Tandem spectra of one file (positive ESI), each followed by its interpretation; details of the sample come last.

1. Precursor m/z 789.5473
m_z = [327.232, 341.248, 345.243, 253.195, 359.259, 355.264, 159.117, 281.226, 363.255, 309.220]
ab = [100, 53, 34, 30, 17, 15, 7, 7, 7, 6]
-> Best ion formula, uncertain: C46H77O10+. Estimated probability 0.77. Elutes at 290 s.
Fragment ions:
  159.117 C12H15+
  253.195 C19H25+
  281.226 C21H29+
  327.232 C22H31O2+
  341.248 C23H33O2+
  345.243 C22H33O3+
  355.264 C24H35O2+
  359.259 C23H35O3+

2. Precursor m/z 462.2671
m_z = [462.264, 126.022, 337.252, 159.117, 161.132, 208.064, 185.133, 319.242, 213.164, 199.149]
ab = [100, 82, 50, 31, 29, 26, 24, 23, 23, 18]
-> Formula candidates: C26H40NO4S+ (89% of fragment height). If C26H40NO4S+: fragments: 337.252 C24H33O+, 319.242 C24H31+, 213.164 C16H21+, 208.064 C7H14NO4S+, 199.149 C15H19+, 185.133 C14H17+, 161.132 C12H17+, 159.117 C12H15+, 126.022 C2H8NO3S+. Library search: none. Elutes at 273 s.

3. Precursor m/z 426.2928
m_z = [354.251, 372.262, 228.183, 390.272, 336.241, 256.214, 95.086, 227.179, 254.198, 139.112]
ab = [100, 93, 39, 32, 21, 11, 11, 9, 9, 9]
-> Ion formula C24H41O6+; adduct and structure open. What was isolated is the M+1 isotope of that ion. Elutes at 274 s.

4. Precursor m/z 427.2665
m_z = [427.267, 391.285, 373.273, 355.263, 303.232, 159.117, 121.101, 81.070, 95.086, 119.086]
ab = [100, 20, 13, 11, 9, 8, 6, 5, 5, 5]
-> Fragments with one fitting formula: 159.117 C12H15+, 119.086 C9H11+, 95.086 C7H11+, 81.070 C6H9+. Formula: undetermined. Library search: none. Elutes at 279 s.

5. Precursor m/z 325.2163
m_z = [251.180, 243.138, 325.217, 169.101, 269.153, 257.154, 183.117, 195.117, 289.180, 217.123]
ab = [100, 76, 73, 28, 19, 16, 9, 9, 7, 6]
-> Likely formula C22H32O4 ([M+H-2H2O]+, ion C22H29O2+). Estimated probability 0.76. Elutes at 271 s.
Ranked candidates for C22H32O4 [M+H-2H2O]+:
  CCOC(=O)C1(C)CCCC2(C)c3ccc(C(C)(C)O)cc3C(O)CC12 (in silico) (0.13)
  none of these (0.87)
Fragment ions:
  169.101 C13H13+
  183.117 C14H15+
  195.117 C15H15+
  217.123 C14H17O2+
  243.138 C16H19O2+
  251.180 C19H23+
  257.154 C17H21O2+
  325.217 precursor

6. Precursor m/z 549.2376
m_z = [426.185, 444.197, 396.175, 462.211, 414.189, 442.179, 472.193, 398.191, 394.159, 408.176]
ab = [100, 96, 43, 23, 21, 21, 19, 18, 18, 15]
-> Formula candidates: C26H37N4O7S+ (92% of fragment height). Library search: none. Elutes at 290 s.

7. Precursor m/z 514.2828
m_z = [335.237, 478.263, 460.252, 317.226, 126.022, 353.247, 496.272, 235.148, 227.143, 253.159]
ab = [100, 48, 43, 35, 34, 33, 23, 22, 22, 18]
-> Tentatively 7-oxo-taurodeoxycholate, CC(CCC(=O)NCCS(=O)(=O)O)C1CCC2C3C(=O)CC4CC(O)CCC4(C)C3CC(O)C12C (C26H43NO7S, [M+H]+). Estimated probability 0.53. Elutes at 280 s.
Ranked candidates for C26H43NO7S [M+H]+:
  7-oxo-taurodeoxycholate, CC(CCC(=O)NCCS(=O)(=O)O)C1CCC2C3C(=O)CC4CC(O)CCC4(C)C3CC(O)C12C (0.53)
  none of these (0.47)
Fragment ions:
  126.022 C2H8NO3S+
  227.143 C16H19O+
  235.148 C18H19+
  253.159 C18H21O+
  317.226 C24H29+
  335.237 C24H31O+
  353.247 C24H33O2+
  460.252 C26H38NO4S+
  478.263 C26H40NO5S+
  496.272 C26H42NO6S+

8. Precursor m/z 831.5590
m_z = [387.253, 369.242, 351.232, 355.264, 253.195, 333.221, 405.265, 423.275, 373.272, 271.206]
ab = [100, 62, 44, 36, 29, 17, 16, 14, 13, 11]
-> Formula: undetermined. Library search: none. Elutes at 288 s.

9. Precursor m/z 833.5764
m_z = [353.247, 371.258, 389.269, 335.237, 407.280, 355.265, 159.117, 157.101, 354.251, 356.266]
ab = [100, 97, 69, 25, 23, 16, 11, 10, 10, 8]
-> Fragments with one fitting formula: 157.101 C12H13+. Formula: undetermined. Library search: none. Elutes at 291 s.

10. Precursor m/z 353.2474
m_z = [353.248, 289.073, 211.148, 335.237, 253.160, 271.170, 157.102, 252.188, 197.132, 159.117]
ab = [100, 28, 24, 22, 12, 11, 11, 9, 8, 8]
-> Likely formula C24H36O4 ([M+H-2H2O]+, ion C24H33O2+). Estimated probability 0.71. Elutes at 271 s.
Ranked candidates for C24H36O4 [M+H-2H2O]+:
  CC(CCC(=O)O)C1CCC2C3=CCC4CC(O)CCC4(C)C3=CC(O)C21C (0.10)
  none of these (0.90)
Fragment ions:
  157.102 C12H13+
  159.117 C12H15+
  197.132 C15H17+
  211.148 C16H19+
  252.188 C19H24+•
  253.160 C18H21O+
  271.170 C18H23O2+
  335.237 C24H31O+
  353.248 precursor

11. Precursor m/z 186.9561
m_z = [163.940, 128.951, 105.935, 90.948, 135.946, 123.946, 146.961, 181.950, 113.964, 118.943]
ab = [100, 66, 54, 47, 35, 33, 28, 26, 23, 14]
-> Reads as inorganic or metal-containing ion. Estimated probability 0.80. Elutes at 285 s.

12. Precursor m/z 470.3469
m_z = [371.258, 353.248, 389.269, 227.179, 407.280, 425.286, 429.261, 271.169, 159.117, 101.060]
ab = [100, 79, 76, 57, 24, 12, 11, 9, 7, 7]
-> Best ion formula, uncertain: C26H48NO6+. Estimated probability 0.65. Elutes at 273 s.
Fragment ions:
  101.060 C5H9O2+
  159.117 C12H15+
  227.179 C17H23+
  353.248 C24H33O2+
  371.258 C24H35O3+
  389.269 C24H37O4+
  407.280 C24H39O5+

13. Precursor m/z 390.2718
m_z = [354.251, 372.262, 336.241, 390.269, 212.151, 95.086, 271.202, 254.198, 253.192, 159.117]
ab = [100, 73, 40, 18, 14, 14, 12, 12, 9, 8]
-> Ion formula C24H37O4+; adduct and structure open. What was isolated is the M+1 isotope of that ion. Elutes at 270 s.

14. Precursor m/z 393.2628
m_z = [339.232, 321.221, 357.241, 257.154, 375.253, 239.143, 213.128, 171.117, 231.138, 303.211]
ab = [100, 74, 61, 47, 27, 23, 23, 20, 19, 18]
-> Likely formula C23H36O5 ([M+H]+, ion C23H37O5+). Estimated probability 0.89. Elutes at 275 s.
Ranked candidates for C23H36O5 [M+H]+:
  CC(CC(=O)O)C1CCC2C3C(=O)CC4CC(O)CCC4(C)C3CC(O)C12C (0.48)
  CC(CCC(=O)O)C1CCC2C3C(O)CC4CC(O)CCC4(C)C3CC3OC312 (0.06)
  20,22-dihydrodigoxigenin, CC12CCC(O)CC1CCC1C2CC(O)C2(C)C(C3COC(=O)C3)CCC12O (0.04)
  CC(CCC(=O)O)C1CCC2C3CCC4CC(O)CCC4(C)C3C(=O)C(O)C12 (0.03)
  none of these (0.39)
Fragment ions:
  171.117 C13H15+
  213.128 C15H17O+
  231.138 C15H19O2+
  303.211 C23H27+
  321.221 C23H29O+
  339.232 C23H31O2+
  375.253 C23H35O4+

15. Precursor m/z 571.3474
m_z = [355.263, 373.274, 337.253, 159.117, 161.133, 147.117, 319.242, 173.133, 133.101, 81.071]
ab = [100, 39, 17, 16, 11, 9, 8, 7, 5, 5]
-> Likely formula C30H50O10 ([M+H]+, ion C30H51O10+). Some main peaks are unassigned, so the spectrum may be mixed. Elutes at 273 s.

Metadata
Source: Mus musculus
MS platform: Q Exactive
Run details: time: day 54; treatment: iron-supplemented diet (0.6% Fe); material: feces; method: C18 reverse phase, ESI positive, Q Exactive, microflow; health: healthy; extract: methanol-water (4:1)
Study: 09182020 Mouse diet study microflow
